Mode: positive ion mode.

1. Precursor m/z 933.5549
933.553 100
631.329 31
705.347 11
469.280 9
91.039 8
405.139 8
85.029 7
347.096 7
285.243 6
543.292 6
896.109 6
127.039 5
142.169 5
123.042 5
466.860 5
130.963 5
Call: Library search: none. Formula: undetermined. Fragments with one fitting formula: 127.039 C6H7O3+, 91.039 C3H7O3+, 85.029 C4H5O2+. Retention time: 11.9 min.

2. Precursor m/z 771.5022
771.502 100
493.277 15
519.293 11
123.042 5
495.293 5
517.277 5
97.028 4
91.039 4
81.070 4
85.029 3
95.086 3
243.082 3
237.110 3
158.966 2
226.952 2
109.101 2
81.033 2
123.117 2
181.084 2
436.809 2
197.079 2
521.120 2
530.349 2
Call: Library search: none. Formula: undetermined. Fragments with one fitting formula: 123.117 C9H15+, 109.101 C8H13+, 97.028 C5H5O2+, 95.086 C7H11+, 91.039 C3H7O3+, 85.029 C4H5O2+, 81.033 C5H5O+. Retention time: 12.4 min.

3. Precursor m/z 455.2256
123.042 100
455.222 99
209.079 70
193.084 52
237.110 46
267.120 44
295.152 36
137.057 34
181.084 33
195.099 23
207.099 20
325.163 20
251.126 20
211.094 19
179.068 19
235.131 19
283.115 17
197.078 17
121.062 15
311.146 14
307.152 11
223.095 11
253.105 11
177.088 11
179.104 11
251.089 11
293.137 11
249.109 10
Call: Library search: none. Candidate ion formulas, none certain: C21H36NaO9+ (100% of fragment height). Retention time: 12.8 min.

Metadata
Organism listed for the study: Coral
Mass spectrometer: Q Exactive
Material: whole coral
Study: Coral Organelles
Repository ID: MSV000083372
